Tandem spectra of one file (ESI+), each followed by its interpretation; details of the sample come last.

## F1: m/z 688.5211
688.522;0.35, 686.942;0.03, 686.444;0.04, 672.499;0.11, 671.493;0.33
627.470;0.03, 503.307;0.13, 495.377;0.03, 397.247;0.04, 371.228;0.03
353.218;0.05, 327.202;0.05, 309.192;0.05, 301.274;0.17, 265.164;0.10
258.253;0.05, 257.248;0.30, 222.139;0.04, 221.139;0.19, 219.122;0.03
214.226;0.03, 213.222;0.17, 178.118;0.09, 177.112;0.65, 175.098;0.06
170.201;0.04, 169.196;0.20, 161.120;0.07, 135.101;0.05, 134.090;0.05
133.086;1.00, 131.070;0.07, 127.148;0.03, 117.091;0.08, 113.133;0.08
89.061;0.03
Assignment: Fragments: 671.493 C34H71O12+, 257.248 C16H33O2+, 177.112 C8H17O4+, 133.086 C6H13O3+. Tentatively CCCCCCCCCCCCOCCOCCOCCOCCOCCOCCOCCOCCOCCOCCOCCO or a related isomer (C34H70O12, [M+NH4]+). Estimated probability 0.61. Elutes at 8.4 min.
Possible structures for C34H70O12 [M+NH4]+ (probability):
- CCCCCCCCCCCCOCCOCCOCCOCCOCCOCCOCCOCCOCCOCCOCCO 61%
- none of these 39%

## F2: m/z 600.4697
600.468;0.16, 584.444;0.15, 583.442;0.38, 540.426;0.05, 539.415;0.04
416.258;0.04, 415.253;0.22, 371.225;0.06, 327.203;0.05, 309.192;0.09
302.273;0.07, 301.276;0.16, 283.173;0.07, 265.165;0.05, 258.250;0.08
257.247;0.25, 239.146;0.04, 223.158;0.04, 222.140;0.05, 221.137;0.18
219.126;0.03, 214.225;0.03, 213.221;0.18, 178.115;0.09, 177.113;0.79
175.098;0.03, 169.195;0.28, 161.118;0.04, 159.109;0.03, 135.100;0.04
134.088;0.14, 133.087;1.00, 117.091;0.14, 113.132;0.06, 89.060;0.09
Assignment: Assigned ions: 583.442 C30H63O10+, 177.113 C8H17O4+, 133.087 C6H13O3+. Tentatively Polidocanol, CCCCCCCCCCCCOCCOCCOCCOCCOCCOCCOCCOCCOCCO or a related isomer (C30H62O10, [M+NH4]+). Estimated probability 0.58. Elutes at 8.4 min.
Possible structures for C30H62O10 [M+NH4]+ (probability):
- Polidocanol, CCCCCCCCCCCCOCCOCCOCCOCCOCCOCCOCCOCCOCCO 58%
- none of these 42%

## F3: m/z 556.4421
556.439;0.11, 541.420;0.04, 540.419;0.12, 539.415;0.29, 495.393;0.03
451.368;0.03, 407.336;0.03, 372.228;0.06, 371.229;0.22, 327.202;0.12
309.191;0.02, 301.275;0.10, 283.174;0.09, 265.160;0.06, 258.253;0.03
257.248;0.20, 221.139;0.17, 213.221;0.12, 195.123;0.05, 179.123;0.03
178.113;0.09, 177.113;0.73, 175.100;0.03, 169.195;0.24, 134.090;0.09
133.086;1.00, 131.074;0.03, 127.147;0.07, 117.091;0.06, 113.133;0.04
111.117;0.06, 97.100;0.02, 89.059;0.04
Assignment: Tentatively Octaethylene glycol monododecyl ether, CCCCCCCCCCCCOCCOCCOCCOCCOCCOCCOCCOCCO or a related isomer (C28H58O9, [M+NH4]+). Likely class: Organooxygen compounds. Estimated probability 0.60. Elutes at 8.4 min.
Possible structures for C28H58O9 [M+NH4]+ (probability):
- Octaethylene glycol monododecyl ether, CCCCCCCCCCCCOCCOCCOCCOCCOCCOCCOCCOCCO 60%
- none of these 40%

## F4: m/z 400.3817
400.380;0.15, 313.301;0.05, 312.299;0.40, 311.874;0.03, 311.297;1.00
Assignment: Tentatively 2-hydroxyethyl-dimethyl-(2-octadecanoyloxyethyl)azanium, CCCCCCCCCCCCCCCCCC(=O)OCC[N+](C)(C)CCO or a related isomer (C24H50NO3, [M]+). Estimated probability 0.59. Elutes at 8.5 min.
Possible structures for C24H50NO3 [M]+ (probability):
- 2-hydroxyethyl-dimethyl-(2-octadecanoyloxyethyl)azanium, CCCCCCCCCCCCCCCCCC(=O)OCC[N+](C)(C)CCO 59%
- none of these 41%

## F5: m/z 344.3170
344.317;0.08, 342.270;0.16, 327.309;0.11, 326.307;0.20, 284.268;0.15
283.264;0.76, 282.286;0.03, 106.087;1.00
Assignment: Fragment formulas: 283.264 C18H35O2+, 106.087 C4H12NO2+. [M+H]+ of C20H41NO3; probably N,N-bis(2-hydroxyethyl)hexadecanamide, CCCCCCCCCCCCCCCC(=O)N(CCO)CCO or a near isomer. Estimated probability 0.75. Elutes at 8.5 min.
Possible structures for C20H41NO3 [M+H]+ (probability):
- N,N-bis(2-hydroxyethyl)hexadecanamide, CCCCCCCCCCCCCCCC(=O)N(CCO)CCO 75%
- none of these 25%

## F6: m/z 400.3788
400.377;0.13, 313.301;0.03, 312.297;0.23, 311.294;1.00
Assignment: Tentatively 2-hydroxyethyl-dimethyl-(2-octadecanoyloxyethyl)azanium, CCCCCCCCCCCCCCCCCC(=O)OCC[N+](C)(C)CCO or a related isomer (C24H50NO3, [M]+). Estimated probability 0.59. Elutes at 8.6 min.
Possible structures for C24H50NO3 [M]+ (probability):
- 2-hydroxyethyl-dimethyl-(2-octadecanoyloxyethyl)azanium, CCCCCCCCCCCCCCCCCC(=O)OCC[N+](C)(C)CCO 59%
- none of these 41%

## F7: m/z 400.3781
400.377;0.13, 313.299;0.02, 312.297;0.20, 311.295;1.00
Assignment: Tentatively 2-hydroxyethyl-dimethyl-(2-octadecanoyloxyethyl)azanium, CCCCCCCCCCCCCCCCCC(=O)OCC[N+](C)(C)CCO or a related isomer (C24H50NO3, [M]+). Estimated probability 0.59. Elutes at 8.6 min.
Possible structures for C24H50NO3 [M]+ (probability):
- 2-hydroxyethyl-dimethyl-(2-octadecanoyloxyethyl)azanium, CCCCCCCCCCCCCCCCCC(=O)OCC[N+](C)(C)CCO 59%
- none of these 41%

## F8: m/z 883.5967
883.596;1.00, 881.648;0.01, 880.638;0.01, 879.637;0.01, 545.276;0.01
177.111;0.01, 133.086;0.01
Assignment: Ion formula probably C43H88NaO16+. This ion alone may not settle the call. Estimated probability 0.70. Elutes at 8.7 min.

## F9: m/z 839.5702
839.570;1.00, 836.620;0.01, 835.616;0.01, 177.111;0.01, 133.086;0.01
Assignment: Ion formula probably C41H84NaO15+. This scan alone may not settle the call. Estimated probability 0.70. Elutes at 8.7 min.
Possible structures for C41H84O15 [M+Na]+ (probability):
- CCCCCCCCCCCCCOCCOCCOCCOCCOCCOCCOCCOCCOCCOCCOCCOCCOCCOCCO 29%
- CC(C)CCCCCCCCCCOCCOCCOCCOCCOCCOCCOCCOCCOCCOCCOCCOCCOCCOCCO 3%
- none of these 68%

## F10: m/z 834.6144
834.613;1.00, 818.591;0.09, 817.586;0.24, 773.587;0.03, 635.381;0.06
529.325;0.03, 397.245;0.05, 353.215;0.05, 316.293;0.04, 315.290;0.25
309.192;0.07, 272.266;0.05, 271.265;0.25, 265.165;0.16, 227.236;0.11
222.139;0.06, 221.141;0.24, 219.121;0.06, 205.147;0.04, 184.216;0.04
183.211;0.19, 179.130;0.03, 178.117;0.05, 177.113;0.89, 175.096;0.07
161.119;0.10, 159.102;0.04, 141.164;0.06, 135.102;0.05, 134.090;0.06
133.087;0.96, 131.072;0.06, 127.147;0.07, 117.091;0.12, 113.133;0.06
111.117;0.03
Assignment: Main product ions: 271.265 C17H35O2+, 177.113 C8H17O4+, 133.087 C6H13O3+. Ion formula probably C41H88NO15+. Estimated probability 0.56. Elutes at 8.7 min.

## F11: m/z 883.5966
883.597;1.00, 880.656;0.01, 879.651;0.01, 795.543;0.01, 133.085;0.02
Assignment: Ion formula probably C43H88NaO16+. This ion alone may not settle the call. Estimated probability 0.70. Elutes at 8.7 min.

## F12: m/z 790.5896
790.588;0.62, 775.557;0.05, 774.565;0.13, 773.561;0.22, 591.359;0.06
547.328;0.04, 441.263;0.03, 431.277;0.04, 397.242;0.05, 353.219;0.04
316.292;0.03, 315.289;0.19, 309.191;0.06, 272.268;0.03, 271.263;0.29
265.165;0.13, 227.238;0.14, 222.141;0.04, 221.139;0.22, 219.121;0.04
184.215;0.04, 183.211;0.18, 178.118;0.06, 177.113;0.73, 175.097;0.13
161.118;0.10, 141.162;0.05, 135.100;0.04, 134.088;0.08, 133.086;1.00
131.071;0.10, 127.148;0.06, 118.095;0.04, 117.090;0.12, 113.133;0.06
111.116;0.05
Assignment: Fragments: 773.561 C39H81O14+, 315.289 C19H39O3+, 271.263 C17H35O2+, 221.139 C10H21O5+, 177.113 C8H17O4+, 133.086 C6H13O3+. Ion formula probably C39H84NO14+. Estimated probability 0.67. Elutes at 8.8 min.
Possible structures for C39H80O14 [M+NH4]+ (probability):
- CCCCCCCCCCCCCOCCOCCOCCOCCOCCOCCOCCOCCOCCOCCOCCOCCOCCO 22%
- CC(C)CCCCCCCCCCOCCOCCOCCOCCOCCOCCOCCOCCOCCOCCOCCOCCOCCO 4%
- none of these 74%

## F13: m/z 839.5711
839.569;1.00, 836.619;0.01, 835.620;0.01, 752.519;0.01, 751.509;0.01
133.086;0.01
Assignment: Ion formula probably C41H84NaO15+. This scan alone may not settle the call. Estimated probability 0.70. Elutes at 8.8 min.
Possible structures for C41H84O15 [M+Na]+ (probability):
- CCCCCCCCCCCCCOCCOCCOCCOCCOCCOCCOCCOCCOCCOCCOCCOCCOCCOCCO 29%
- CC(C)CCCCCCCCCCOCCOCCOCCOCCOCCOCCOCCOCCOCCOCCOCCOCCOCCOCCO 3%
- none of these 68%

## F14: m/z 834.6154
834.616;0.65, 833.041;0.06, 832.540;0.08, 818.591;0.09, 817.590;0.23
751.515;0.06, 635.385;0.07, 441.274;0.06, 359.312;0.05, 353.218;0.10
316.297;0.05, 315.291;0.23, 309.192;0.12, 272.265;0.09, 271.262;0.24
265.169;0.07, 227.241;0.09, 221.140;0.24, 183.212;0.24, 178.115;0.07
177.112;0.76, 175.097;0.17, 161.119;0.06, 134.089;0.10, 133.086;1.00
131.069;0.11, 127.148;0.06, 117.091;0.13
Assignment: Assigned ions: 221.140 C10H21O5+, 183.212 C13H27+, 177.112 C8H17O4+, 133.086 C6H13O3+. Ion formula probably C41H88NO15+. Estimated probability 0.56. Elutes at 8.8 min.
Possible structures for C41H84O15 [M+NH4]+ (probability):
- CCCCCCCCCCCCCOCCOCCOCCOCCOCCOCCOCCOCCOCCOCCOCCOCCOCCOCCO 33%
- CC(C)CCCCCCCCCCOCCOCCOCCOCCOCCOCCOCCOCCOCCOCCOCCOCCOCCOCCO 8%
- none of these 59%

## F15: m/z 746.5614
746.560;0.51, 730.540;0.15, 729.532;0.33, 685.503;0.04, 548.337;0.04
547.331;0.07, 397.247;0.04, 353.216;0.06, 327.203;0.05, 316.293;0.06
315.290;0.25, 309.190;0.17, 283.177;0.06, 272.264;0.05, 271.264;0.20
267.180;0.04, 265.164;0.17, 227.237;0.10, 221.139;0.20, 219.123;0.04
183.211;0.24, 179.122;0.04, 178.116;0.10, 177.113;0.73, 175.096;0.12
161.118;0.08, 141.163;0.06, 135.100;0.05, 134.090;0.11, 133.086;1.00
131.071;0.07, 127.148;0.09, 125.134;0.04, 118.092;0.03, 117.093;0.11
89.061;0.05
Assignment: Fragments: 729.532 C37H77O13+, 315.290 C19H39O3+, 221.139 C10H21O5+, 183.211 C13H27+, 177.113 C8H17O4+, 133.086 C6H13O3+. Ion formula probably C37H80NO13+. Estimated probability 0.53. Elutes at 8.8 min.
Possible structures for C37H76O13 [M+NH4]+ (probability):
- CCCCCCCCCCCCCOCCOCCOCCOCCOCCOCCOCCOCCOCCOCCOCCOCCO 28%
- CC(C)CCCCCCCCCCOCCOCCOCCOCCOCCOCCOCCOCCOCCOCCOCCOCCO 4%
- CCCCCCC(CCCCC)COCCOCCOCCOCCOCCOCCOCCOCCOCCOCCOCCOCCO 3%
- none of these 65%

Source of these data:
Study organism: Homo sapiens
Instrument: maXis
This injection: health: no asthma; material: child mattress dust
Data set: Mattress Dust
